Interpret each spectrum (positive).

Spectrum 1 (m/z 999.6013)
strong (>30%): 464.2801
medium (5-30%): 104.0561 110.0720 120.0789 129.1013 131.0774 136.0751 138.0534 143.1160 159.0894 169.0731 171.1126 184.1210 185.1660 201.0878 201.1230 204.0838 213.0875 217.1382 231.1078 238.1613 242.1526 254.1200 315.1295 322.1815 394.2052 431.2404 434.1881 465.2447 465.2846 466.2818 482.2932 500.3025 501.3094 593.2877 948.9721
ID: Best ion formula, uncertain: C52H91N2O12S2+. Elutes at 6.9 min.
Peak assignments: 322.1815 C18H28NO2S+ | 315.1295 C12H27O5S2+ | 254.1200 C13H20NO2S+ | 242.1526 C16H20NO+ | 238.1613 C14H24NS+ | 204.0838 C12H14NS+ | 201.1230 C9H17N2O3+ | 171.1126 C8H15N2O2+ | 136.0751 C8H10NO+

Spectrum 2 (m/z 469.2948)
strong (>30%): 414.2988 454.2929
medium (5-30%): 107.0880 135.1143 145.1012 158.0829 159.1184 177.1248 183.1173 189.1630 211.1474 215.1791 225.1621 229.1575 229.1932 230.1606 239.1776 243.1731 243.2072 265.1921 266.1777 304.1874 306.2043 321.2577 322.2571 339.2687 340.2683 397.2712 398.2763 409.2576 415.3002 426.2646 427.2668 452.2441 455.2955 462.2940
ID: Fragments with one fitting formula: 145.1012 C11H13+. No formula scored well. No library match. Elutes at 7.2 min.

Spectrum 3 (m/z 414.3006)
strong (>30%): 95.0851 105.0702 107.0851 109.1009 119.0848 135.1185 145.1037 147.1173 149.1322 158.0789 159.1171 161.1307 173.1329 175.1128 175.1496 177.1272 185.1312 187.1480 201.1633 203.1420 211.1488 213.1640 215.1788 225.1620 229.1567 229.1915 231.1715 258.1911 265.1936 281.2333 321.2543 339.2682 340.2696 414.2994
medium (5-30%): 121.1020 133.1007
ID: [M+H-2H2O]+ of C26H43NO5, probably glycodeoxycholic acid, CC(CCC(=O)NCC(=O)O)C1CCC2C3CCC4CC(O)CCC4(C)C3CC(O)C12C. Likely class: Steroids and steroid derivatives. Elutes at 7.2 min.
Peak assignments: 414.2994 precursor | 339.2682 C24H35O+ (loss of C2H5NO2) | 265.1936 C20H25+ (loss of C6H15NO3) | 229.1567 C16H21O+ (loss of C10H19NO2) | 225.1620 C17H21+ (loss of C9H19NO3) | 215.1788 C16H23+ (loss of C10H17NO3) | 213.1640 C16H21+ | 203.1420 C14H19O+ | 201.1633 C15H21+ | 187.1480 C14H19+ | 185.1312 C14H17+ | 177.1272 C12H17O+ | 159.1171 C12H15+ | 149.1322 C11H17+ | 133.1007 C10H13+ | 119.0848 C9H11+ | 109.1009 C8H13+ | 107.0851 C8H11+ | 105.0702 C8H9+ | 95.0851 C7H11+
Ranked candidates for C26H43NO5 [M+H-2H2O]+: 0.83 glycodeoxycholic acid, CC(CCC(=O)NCC(=O)O)C1CCC2C3CCC4CC(O)CCC4(C)C3CC(O)C12C | 0.04 Glycoursodeoxycholic acid, CC(CCC(=O)NCC(=O)O)C1CCC2C3C(O)CC4CC(O)CCC4(C)C3CCC12C | 0.13 not listed

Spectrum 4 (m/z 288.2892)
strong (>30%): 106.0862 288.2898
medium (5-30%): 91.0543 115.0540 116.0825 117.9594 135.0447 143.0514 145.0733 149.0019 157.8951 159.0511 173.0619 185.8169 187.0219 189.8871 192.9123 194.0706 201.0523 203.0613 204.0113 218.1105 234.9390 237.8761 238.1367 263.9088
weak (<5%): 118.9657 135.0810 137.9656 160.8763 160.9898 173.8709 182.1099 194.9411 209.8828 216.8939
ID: The ion is C17H38NO2+. Elutes at 7.3 min.

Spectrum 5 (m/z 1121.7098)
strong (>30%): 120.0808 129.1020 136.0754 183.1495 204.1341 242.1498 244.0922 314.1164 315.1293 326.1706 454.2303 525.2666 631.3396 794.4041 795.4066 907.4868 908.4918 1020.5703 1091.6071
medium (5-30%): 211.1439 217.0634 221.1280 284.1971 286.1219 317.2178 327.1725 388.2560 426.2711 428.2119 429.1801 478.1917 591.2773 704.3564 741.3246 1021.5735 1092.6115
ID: Fragments with one fitting formula: 136.0754 C8H10NO+, 120.0808 C8H10N+. No formula scored well. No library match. Elutes at 7.3 min.

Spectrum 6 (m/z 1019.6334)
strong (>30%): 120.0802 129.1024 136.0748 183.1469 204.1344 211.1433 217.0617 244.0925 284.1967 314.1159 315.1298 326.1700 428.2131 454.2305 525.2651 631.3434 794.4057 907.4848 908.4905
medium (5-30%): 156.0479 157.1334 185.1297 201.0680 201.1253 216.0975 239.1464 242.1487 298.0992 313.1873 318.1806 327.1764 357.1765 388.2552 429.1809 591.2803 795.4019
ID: Fragments with one fitting formula: 157.1334 C8H17N2O+, 120.0802 C8H10N+. No formula scored well. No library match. Elutes at 7.4 min.

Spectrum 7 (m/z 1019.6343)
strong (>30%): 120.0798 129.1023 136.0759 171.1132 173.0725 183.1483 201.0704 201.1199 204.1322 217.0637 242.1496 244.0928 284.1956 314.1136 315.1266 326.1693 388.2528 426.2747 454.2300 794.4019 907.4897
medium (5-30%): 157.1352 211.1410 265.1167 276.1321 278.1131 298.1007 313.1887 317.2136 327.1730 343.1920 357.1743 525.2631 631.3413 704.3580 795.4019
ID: Fragments with one fitting formula: 136.0759 C8H10NO+, 120.0798 C8H10N+. No formula scored well. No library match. Elutes at 7.4 min.

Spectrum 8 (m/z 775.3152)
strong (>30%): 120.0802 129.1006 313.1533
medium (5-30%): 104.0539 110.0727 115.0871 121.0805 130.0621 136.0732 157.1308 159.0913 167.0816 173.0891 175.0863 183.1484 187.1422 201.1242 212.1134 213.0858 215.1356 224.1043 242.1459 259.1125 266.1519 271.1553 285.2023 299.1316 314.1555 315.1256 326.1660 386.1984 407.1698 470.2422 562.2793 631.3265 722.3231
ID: Fragments with one fitting formula: 159.0913 C10H11N2+, 120.0802 C8H10N+, 115.0871 C5H11N2O+. No formula scored well. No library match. Elutes at 7.5 min.

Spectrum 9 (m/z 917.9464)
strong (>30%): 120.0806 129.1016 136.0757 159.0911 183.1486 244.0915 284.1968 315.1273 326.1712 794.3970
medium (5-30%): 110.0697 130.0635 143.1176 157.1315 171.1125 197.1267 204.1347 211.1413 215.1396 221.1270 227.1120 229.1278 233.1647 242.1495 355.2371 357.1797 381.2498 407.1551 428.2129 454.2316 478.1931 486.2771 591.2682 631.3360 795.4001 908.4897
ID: Fragments with one fitting formula: 159.0911 C10H11N2+, 143.1176 C7H15N2O+, 136.0757 C8H10NO+, 120.0806 C8H10N+. No formula scored well. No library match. Elutes at 7.6 min.

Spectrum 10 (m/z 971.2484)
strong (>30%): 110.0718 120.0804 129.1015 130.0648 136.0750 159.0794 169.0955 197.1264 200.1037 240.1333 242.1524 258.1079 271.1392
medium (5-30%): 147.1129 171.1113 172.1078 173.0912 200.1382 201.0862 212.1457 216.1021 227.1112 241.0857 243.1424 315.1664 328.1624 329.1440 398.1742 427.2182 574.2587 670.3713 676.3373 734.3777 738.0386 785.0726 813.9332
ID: Fragments with one fitting formula: 173.0912 C7H13N2O3+, 130.0648 C9H8N+, 120.0804 C8H10N+. No formula scored well. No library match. Elutes at 7.6 min.

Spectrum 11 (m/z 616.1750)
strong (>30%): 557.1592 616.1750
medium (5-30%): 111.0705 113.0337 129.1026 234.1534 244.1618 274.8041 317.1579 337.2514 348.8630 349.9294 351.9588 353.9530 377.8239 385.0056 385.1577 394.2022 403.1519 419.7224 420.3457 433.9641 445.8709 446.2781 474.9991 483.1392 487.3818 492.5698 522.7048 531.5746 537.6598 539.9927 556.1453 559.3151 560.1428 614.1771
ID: Fragments with one fitting formula: 113.0337 C4H5N2O2+. No formula scored well. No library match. Elutes at 7.9 min.

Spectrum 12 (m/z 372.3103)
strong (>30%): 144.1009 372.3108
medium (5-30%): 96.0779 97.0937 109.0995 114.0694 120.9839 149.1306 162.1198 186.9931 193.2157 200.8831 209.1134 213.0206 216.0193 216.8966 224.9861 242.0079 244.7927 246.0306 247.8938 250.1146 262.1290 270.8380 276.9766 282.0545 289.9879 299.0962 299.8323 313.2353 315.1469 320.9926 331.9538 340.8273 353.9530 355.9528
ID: Best ion formula, uncertain: C21H42NO4+. Some main peaks are unassigned, so the spectrum may be mixed. Elutes at 8.4 min.

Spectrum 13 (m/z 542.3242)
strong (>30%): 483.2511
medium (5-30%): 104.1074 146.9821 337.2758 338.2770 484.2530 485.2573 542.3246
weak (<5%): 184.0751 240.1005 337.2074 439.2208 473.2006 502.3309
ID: The ion is C26H50NNaO7P+. Elutes at 8.5 min.

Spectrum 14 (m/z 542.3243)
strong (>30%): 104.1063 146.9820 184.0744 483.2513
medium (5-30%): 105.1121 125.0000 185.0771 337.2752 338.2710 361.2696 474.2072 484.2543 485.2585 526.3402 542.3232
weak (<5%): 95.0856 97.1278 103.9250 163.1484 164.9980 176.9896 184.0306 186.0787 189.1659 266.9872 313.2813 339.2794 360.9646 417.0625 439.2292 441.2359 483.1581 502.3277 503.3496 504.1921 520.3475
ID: The ion is C26H50NNaO7P+. Likely class: Glycerophospholipids. Elutes at 8.5 min.
Peak assignments: 542.3232 precursor | 361.2696 C21H38NaO3+ (loss of C5H12NO4P) | 337.2752 C24H35N+• | 184.0744 C12H10NO+ | 146.9820 C2H5NaO4P+ | 104.1063 C5H14NO+

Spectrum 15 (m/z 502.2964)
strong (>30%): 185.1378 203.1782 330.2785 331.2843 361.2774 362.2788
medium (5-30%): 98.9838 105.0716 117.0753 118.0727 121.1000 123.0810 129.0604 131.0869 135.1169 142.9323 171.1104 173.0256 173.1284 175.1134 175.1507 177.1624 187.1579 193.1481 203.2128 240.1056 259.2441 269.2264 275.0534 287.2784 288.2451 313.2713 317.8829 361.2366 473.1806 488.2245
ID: Neutral losses: C2H8NO4P to 361.2774. Fragments with one fitting formula: 135.1169 C10H15+, 121.1000 C9H13+. No formula scored well. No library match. Elutes at 8.5 min.

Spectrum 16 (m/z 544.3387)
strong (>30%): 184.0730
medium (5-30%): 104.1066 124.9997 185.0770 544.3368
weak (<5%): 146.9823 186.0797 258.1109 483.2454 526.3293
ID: Likely the lipid LPC 20:4 (C28H50NO7P, [M+H]+). Elutes at 8.5 min.
Peak assignments: 544.3368 precursor | 526.3293 C28H49NO6P+ (loss of H2O) | 184.0730 C5H15NO4P+ | 124.9997 C2H6O4P+ | 104.1066 C5H14NO+

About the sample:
Organism: Homo sapiens
MS platform: maXis
Study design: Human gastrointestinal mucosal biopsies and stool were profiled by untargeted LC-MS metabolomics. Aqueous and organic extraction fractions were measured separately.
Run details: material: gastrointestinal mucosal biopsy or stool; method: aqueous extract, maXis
Title: Human dataset
Keywords: Human, Gastrointestinal tract
Accession: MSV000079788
